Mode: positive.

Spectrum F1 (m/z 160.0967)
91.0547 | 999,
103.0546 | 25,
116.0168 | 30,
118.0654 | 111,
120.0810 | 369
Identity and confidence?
Ion formula probably C7H14NO3+. Eluted at 8.4 min.

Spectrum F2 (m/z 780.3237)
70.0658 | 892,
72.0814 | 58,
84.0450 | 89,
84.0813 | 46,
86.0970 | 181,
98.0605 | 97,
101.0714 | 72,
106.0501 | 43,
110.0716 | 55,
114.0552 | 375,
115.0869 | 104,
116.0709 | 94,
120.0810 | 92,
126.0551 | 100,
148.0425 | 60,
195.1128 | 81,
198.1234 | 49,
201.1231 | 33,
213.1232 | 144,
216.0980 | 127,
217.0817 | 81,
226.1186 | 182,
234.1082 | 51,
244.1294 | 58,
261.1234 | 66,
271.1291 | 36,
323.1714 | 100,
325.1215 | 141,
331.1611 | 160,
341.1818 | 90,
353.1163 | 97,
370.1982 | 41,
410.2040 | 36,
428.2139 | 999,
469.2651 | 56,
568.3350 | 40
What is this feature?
Fragments with one fitting formula: 126.0551 C6H8NO2+, 120.0810 C8H10N+, 116.0709 C5H10NO2+, 115.0869 C5H11N2O+, 114.0552 C5H8NO2+, 110.0716 C5H8N3+, 101.0714 C4H9N2O+, 98.0605 C5H8NO+, 86.0970 C5H12N+, 84.0450 C4H6NO+. Eluted at 8.5 min.

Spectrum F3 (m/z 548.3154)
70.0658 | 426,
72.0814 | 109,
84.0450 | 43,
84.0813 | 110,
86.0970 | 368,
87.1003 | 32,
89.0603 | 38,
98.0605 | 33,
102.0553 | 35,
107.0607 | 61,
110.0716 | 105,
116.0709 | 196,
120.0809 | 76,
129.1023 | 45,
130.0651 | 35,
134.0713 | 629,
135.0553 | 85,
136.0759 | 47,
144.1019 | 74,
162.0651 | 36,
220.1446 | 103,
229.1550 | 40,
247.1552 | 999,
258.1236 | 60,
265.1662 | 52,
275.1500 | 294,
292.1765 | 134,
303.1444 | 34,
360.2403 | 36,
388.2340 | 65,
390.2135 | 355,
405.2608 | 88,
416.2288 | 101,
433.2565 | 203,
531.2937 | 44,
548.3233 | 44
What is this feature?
Fragments with one fitting formula: 144.1019 C7H14NO2+, 135.0553 C7H7N2O+, 134.0713 C7H8N3+, 120.0809 C8H10N+, 116.0709 C5H10NO2+, 110.0716 C5H8N3+, 107.0607 C6H7N2+, 86.0970 C5H12N+, 84.0813 C5H10N+. Eluted at 8.4 min.

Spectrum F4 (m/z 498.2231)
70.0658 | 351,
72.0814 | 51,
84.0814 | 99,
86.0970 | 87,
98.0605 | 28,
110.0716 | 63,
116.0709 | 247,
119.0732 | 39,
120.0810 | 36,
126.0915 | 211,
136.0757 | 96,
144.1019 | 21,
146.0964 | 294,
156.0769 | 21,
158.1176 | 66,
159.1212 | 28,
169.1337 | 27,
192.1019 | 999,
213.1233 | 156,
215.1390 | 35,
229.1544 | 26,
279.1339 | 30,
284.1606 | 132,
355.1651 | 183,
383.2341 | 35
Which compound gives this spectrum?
C26H32N3O7+; most likely C26H31N3O7 as [M+H]+. No structure assigned. Eluted at 8.5 min.
Annotated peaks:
70.0658: C4H8N+
72.0814: C4H10N+
84.0814: C5H10N+
86.0970: C5H12N+
110.0716: C5H8N3+
116.0709: C5H10NO2+
126.0915: C7H12NO+
136.0757: C8H10NO+
146.0964: C10H12N+
158.1176: C8H16NO2+
192.1019: C11H14NO2+
213.1233: C10H17N2O3+
284.1606: C13H22N3O4+
355.1651: C20H23N2O4+ (loss of C6H9NO3)

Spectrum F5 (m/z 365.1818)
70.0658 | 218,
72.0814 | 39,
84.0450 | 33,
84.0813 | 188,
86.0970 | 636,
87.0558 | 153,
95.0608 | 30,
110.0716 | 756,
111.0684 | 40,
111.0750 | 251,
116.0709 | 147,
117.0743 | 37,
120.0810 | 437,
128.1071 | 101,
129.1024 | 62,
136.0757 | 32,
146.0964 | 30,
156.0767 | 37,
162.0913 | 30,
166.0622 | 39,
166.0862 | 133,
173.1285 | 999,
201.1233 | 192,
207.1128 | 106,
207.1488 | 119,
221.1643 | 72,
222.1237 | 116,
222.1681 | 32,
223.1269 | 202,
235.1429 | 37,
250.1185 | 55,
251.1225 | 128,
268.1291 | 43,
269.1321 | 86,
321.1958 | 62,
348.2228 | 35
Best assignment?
Ion formula probably C17H25N4O5+. Eluted at 8.2 min.
Annotated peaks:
70.0658: C4H8N+
84.0813: C5H10N+
86.0970: C5H12N+
87.0558: C3H7N2O+
110.0716: C5H8N3+
116.0709: C5H10NO2+
120.0810: C8H10N+
128.1071: C7H14NO+
129.1024: C6H13N2O+
166.0862: C9H12NO2+ (loss of C8H13N3O3)
173.1285: C8H17N2O2+ (loss of C9H8N2O3)
201.1233: C9H17N2O3+ (loss of C8H8N2O2)
207.1128: C11H15N2O2+ (loss of C6H10N2O3)
207.1488: C12H19N2O+ (loss of C5H6N2O4)
221.1643: C13H21N2O+ (loss of C4H4N2O4)
222.1237: C11H16N3O2+ (loss of C6H9NO3)
250.1185: C12H16N3O3+ (loss of C5H9NO2)
268.1291: C12H18N3O4+ (loss of C5H7NO)

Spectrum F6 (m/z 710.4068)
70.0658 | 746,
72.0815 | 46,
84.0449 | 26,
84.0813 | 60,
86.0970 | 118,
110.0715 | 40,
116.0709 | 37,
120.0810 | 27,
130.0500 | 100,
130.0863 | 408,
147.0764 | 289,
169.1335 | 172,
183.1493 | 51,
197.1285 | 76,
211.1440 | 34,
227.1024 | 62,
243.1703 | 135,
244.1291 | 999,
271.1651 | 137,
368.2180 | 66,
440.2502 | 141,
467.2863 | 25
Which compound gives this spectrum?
Fragments with one fitting formula: 169.1335 C9H17N2O+, 147.0764 C5H11N2O3+, 130.0863 C6H12NO2+, 130.0500 C5H8NO3+, 86.0970 C5H12N+, 84.0813 C5H10N+. Eluted at 8.5 min.

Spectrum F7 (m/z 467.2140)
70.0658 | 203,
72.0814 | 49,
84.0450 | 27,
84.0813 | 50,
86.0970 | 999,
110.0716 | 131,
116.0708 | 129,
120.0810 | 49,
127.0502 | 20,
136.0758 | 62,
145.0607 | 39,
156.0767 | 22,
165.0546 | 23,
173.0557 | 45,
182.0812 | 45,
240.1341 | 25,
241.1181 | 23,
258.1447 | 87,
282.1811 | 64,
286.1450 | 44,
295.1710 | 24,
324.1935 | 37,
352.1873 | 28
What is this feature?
Fragments with one fitting formula: 136.0758 C8H10NO+, 116.0708 C5H10NO2+, 110.0716 C5H8N3+, 86.0970 C5H12N+, 84.0813 C5H10N+. Eluted at 8.3 min.

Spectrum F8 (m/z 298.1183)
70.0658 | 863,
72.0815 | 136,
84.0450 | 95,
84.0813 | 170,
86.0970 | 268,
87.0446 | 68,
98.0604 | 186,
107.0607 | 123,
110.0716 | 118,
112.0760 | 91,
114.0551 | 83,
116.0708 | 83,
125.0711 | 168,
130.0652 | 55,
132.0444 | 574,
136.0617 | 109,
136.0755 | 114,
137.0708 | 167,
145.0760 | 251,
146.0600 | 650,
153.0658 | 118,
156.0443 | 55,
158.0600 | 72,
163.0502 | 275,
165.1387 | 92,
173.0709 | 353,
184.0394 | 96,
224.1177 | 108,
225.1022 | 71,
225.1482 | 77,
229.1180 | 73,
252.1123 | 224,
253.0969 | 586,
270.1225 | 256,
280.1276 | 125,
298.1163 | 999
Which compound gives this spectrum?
Mass differences fit CH3NO to 253.0969, CH2O2 to 252.1123, C2H2O3 to 224.1177. Fragments with one fitting formula: 173.0709 C10H9N2O+, 163.0502 C8H7N2O2+, 158.0600 C10H8NO+, 153.0658 C7H9N2O2+, 146.0600 C9H8NO+, 145.0760 C9H9N2+, 137.0708 C7H9N2O+, 136.0755 C8H10NO+, 136.0617 C5H6N5+, 130.0652 C9H8N+, 125.0711 C6H9N2O+, 116.0708 C5H10NO2+, 114.0551 C5H8NO2+, 112.0760 C6H10NO+, 110.0716 C5H8N3+, 107.0607 C6H7N2+, 98.0604 C5H8NO+, 87.0446 C4H7O2+, 86.0970 C5H12N+, 84.0813 C5H10N+, 84.0450 C4H6NO+. Eluted at 8.3 min.

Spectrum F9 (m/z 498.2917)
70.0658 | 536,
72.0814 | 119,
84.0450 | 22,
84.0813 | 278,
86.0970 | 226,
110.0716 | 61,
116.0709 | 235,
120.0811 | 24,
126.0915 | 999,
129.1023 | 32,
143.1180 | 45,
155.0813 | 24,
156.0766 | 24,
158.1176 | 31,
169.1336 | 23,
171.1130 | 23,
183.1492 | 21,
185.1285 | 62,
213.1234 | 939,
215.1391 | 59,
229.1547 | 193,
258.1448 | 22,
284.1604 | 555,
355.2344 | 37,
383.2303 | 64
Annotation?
C23H40N5O7+; most likely C23H39N5O7 as [M+H]+. No structure assigned. Eluted at 8.4 min.
Possible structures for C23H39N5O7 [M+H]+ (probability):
13% CC(C)CC(N)C(=O)NC(C(=O)NC(C)C(=O)N1CCCC1C(=O)N1CCCC1C(=O)O)C(C)O (in silico)
87% none of these
Annotated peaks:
70.0658: C4H8N+
72.0814: C4H10N+
84.0813: C5H10N+
86.0970: C5H12N+
110.0716: C5H8N3+
116.0709: C5H10NO2+
126.0915: C7H12NO+
143.1180: C7H15N2O+
185.1285: C9H17N2O2+
213.1234: C10H17N2O3+
215.1391: C10H19N2O3+
229.1547: C11H21N2O3+
284.1604: C13H22N3O4+
383.2303: C18H31N4O5+ (loss of C5H9NO2)

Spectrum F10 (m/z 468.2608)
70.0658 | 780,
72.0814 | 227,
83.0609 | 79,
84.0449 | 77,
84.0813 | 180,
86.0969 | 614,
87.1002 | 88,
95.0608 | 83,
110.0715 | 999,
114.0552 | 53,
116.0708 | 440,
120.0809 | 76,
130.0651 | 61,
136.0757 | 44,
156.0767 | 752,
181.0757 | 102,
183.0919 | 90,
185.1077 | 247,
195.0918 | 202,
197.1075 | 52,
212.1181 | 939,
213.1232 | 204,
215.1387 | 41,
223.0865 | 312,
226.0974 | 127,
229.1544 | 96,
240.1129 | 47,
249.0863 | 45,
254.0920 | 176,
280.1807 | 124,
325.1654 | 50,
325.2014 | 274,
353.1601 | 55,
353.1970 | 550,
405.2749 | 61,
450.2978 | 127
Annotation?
Fragments with one fitting formula: 156.0767 C6H10N3O2+, 130.0651 C9H8N+, 120.0809 C8H10N+, 116.0708 C5H10NO2+, 114.0552 C5H8NO2+, 110.0715 C5H8N3+, 95.0608 C5H7N2+, 86.0969 C5H12N+, 84.0813 C5H10N+, 84.0449 C4H6NO+, 83.0609 C4H7N2+. Eluted at 8.3 min.

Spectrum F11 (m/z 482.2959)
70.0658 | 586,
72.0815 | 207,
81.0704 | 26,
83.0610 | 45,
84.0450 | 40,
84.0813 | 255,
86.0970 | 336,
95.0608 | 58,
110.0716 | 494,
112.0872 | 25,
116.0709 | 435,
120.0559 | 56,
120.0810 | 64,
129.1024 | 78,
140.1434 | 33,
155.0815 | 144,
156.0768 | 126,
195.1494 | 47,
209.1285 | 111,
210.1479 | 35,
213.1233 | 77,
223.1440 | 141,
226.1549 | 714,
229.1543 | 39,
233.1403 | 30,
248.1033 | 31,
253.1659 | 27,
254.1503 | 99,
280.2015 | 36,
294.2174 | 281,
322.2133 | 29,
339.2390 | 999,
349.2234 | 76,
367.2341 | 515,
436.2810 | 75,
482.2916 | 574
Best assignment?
Fragments with one fitting formula: 156.0768 C6H10N3O2+, 155.0815 C7H11N2O2+, 129.1024 C6H13N2O+, 120.0810 C8H10N+, 120.0559 C6H6N3+, 116.0709 C5H10NO2+, 110.0716 C5H8N3+, 95.0608 C5H7N2+, 86.0970 C5H12N+, 84.0813 C5H10N+. Eluted at 8.3 min.

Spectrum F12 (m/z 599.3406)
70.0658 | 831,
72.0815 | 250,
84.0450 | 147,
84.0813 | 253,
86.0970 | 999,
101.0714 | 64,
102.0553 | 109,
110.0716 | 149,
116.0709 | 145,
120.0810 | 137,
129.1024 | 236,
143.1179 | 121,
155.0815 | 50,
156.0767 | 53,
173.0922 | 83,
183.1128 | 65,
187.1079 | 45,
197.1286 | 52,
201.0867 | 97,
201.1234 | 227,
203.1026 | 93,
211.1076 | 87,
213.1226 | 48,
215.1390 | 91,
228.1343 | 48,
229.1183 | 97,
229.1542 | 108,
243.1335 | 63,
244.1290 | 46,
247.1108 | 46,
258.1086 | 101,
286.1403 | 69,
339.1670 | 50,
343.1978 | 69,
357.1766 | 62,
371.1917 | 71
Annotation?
Fragments with one fitting formula: 173.0922 C7H13N2O3+, 156.0767 C6H10N3O2+, 143.1179 C7H15N2O+, 129.1024 C6H13N2O+, 120.0810 C8H10N+, 116.0709 C5H10NO2+, 110.0716 C5H8N3+, 102.0553 C4H8NO2+, 101.0714 C4H9N2O+, 86.0970 C5H12N+, 84.0813 C5H10N+, 84.0450 C4H6NO+. Eluted at 8.3 min.

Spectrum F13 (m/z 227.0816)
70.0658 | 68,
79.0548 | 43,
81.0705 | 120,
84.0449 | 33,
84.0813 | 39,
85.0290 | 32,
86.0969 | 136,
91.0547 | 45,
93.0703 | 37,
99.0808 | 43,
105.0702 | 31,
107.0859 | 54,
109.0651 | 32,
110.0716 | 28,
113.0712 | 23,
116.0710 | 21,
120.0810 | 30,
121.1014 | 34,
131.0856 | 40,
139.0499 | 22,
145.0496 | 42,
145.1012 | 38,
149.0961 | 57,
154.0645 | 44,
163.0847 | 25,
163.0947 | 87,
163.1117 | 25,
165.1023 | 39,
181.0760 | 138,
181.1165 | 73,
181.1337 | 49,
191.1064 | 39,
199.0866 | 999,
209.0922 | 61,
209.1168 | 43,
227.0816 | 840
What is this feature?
C13H11N2O2+; most likely C13H10N2O2 as [M+H]+. No structure assigned. Eluted at 8.4 min.
Annotated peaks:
79.0548: C6H7+ (loss of C7H4N2O2)
91.0547: C7H7+ (loss of C6H4N2O2)
154.0645: C11H8N+ (loss of C2H3NO2)
181.0760: C12H9N2+ (loss of CH2O2)
199.0866: C12H11N2O+ (loss of CO)
227.0816: C13H11N2O2+ precursor

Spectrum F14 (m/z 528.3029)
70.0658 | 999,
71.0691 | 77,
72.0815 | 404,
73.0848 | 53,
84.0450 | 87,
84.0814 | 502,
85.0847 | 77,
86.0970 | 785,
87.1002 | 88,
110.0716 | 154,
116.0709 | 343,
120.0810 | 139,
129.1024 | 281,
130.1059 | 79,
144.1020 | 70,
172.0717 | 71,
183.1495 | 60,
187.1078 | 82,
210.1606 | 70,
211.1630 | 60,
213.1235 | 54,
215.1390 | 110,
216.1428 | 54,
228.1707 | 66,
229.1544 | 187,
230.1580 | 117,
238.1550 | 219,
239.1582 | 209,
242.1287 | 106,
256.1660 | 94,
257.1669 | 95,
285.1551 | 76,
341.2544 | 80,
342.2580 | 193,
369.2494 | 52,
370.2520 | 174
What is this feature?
Ion formula probably C24H42N5O8+. The call may need more than this one scan. Eluted at 8.3 min.
Annotated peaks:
70.0658: C4H8N+
72.0815: C4H10N+
84.0450: C4H6NO+
84.0814: C5H10N+
86.0970: C5H12N+
110.0716: C5H8N3+
116.0709: C5H10NO2+
120.0810: C8H10N+
129.1024: C6H13N2O+
144.1020: C7H14NO2+
172.0717: C6H10N3O3+
183.1495: C10H19N2O+
187.1078: C8H15N2O3+
210.1606: C11H20N3O+
213.1235: C10H17N2O3+
215.1390: C10H19N2O3+
228.1707: C11H22N3O2+
229.1544: C11H21N2O3+
238.1550: C12H20N3O2+
242.1287: C14H16N3O+
256.1660: C12H22N3O3+
285.1551: C11H25O8+
341.2544: C17H33N4O3+ (loss of C7H9NO5)

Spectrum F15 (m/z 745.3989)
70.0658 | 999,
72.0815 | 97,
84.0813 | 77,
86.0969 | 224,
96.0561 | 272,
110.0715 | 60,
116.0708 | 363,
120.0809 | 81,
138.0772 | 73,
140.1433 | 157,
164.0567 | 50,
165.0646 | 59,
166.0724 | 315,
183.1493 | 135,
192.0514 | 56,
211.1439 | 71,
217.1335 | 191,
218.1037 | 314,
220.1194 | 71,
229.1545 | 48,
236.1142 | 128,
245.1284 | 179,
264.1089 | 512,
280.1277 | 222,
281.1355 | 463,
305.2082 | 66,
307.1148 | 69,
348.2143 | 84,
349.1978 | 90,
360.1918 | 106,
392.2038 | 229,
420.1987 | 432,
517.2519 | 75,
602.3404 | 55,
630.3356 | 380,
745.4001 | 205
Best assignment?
Fragments with one fitting formula: 166.0724 C6H8N5O+, 140.1433 C9H18N+, 120.0809 C8H10N+, 116.0708 C5H10NO2+, 110.0715 C5H8N3+, 96.0561 C4H6N3+, 86.0969 C5H12N+, 84.0813 C5H10N+. Eluted at 8.2 min.

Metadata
Organism listed for the study: Streptomyces
Acquired on: Q Exactive
Extract: methanol
Genotype: wild type
Medium: SY
Project: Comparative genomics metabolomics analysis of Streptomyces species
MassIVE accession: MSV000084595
